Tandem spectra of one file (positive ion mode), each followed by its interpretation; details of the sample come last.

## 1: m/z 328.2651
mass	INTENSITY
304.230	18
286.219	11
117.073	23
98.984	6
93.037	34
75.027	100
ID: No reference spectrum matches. Candidate ion formulas, none certain: C19H38NOS+ (62% of fragment height). Neutral losses: C3H6 to 286.219. Retention time: 805 s.

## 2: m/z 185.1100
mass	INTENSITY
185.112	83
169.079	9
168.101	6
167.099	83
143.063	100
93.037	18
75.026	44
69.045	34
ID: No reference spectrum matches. No formula scored well. Neutral losses: H2O to 167.099, C3H6 to 143.063. Small ions: 69.045 C3H5N2+. Retention time: 805 s.

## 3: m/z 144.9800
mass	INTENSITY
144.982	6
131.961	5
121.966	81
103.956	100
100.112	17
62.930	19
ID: Reads as inorganic or metal-containing ion. A better scan would help confirm this. Retention time: 805 s.

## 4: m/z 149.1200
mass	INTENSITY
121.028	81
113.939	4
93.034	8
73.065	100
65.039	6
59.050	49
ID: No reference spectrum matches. No formula scored well. Retention time: 807 s.

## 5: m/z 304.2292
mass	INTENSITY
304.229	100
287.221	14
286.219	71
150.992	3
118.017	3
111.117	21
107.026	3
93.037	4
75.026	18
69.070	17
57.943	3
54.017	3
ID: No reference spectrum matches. Candidate ion formulas, none certain: C16H34NO2S+ (66% of fragment height). Neutral losses: H2O to 286.219. Small ions: 111.117 C8H15+, 69.070 C5H9+. Retention time: 811 s.

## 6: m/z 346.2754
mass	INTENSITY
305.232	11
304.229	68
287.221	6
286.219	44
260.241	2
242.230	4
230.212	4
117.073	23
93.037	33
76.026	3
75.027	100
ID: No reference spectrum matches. Candidate ion formulas, none certain: C19H40NO2S+ (79% of fragment height). Neutral losses: C3H6 to 304.229. Retention time: 814 s.

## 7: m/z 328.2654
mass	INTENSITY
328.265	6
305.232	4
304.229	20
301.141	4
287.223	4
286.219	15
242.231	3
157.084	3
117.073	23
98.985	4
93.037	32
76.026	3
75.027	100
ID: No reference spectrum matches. Candidate ion formulas, none certain: C19H38NOS+ (56% of fragment height). Neutral losses: C3H6 to 286.219. Retention time: 816 s.

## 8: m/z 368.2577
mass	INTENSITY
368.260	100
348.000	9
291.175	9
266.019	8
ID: Best ion formula, uncertain: C24H34NO2+. Retention time: 816 s.

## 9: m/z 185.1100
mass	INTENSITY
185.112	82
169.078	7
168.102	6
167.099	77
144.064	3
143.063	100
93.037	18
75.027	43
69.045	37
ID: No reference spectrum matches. No formula scored well. Neutral losses: H2O to 167.099, C3H6 to 143.063. Small ions: 69.045 C3H5N2+. Retention time: 816 s.

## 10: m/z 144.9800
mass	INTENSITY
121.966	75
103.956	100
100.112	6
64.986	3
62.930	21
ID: Reads as inorganic or metal-containing ion. Retention time: 820 s.

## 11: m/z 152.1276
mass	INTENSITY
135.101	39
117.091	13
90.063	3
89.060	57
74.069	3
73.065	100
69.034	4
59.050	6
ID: Likely 2-(2-Ethoxyethoxy)ethanol, CCOCCOCCO (C6H14O3, [M+NH4]+). Class: Organooxygen compounds. Retention time: 823 s.
Ranked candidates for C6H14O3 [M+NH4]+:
2-(2-Ethoxyethoxy)ethanol, CCOCCOCCO (81%)
not listed (19%)
Fragment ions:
m/z 135.101 C6H15O3+ loss of NH3
m/z 117.091 C6H13O2+ loss of H2O + NH3
m/z 89.060 C4H9O2+ loss of C2H9NO
m/z 73.065 C4H9O+ loss of C2H9NO2
m/z 59.050 C3H7O+ loss of C3H11NO2

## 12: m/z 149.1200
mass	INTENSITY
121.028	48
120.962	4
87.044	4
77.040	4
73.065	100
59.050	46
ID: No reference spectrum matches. No formula scored well. Retention time: 823 s.

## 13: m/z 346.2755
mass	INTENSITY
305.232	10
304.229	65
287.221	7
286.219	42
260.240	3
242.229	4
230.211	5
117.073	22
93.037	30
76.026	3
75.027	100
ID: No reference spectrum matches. Candidate ion formulas, none certain: C19H40NO2S+ (81% of fragment height). Neutral losses: C3H6 to 304.229. Retention time: 824 s.

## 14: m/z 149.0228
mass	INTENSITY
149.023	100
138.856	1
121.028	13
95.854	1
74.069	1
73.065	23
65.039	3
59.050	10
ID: Composition C8H5O3+; not identified further. Retention time: 825 s.

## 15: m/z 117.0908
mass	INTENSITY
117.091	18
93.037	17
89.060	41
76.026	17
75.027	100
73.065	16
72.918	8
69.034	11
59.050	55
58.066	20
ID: Best ion formula, uncertain: C6H13O2+. Some main peaks are unassigned, so the spectrum may be mixed. Retention time: 828 s.

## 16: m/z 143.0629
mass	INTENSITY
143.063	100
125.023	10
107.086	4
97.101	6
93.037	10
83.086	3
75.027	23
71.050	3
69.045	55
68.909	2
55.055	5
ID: Likely formula C6H10N2S ([M+H]+, ion C6H11N2S+). A better scan would help confirm this. Retention time: 829 s.
Ranked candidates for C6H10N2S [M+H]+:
3-imidazol-1-ylpropane-1-thiol, SCCCn1ccnc1 (39%)
not listed (61%)
Fragment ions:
m/z 143.063 precursor
m/z 83.086 C6H11+ loss of N2S
m/z 75.027 C3H7S+ loss of C3H4N2
m/z 69.045 C3H5N2+ loss of C3H6S
m/z 55.055 C4H7+ loss of C2H4N2S

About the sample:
The study covers: Bacteria, Fungi
Acquired on: Q Exactive Plus
Study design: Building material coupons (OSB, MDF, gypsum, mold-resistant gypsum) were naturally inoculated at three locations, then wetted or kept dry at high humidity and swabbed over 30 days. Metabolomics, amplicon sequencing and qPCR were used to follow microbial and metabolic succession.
Material: building material coupon swab
Setting: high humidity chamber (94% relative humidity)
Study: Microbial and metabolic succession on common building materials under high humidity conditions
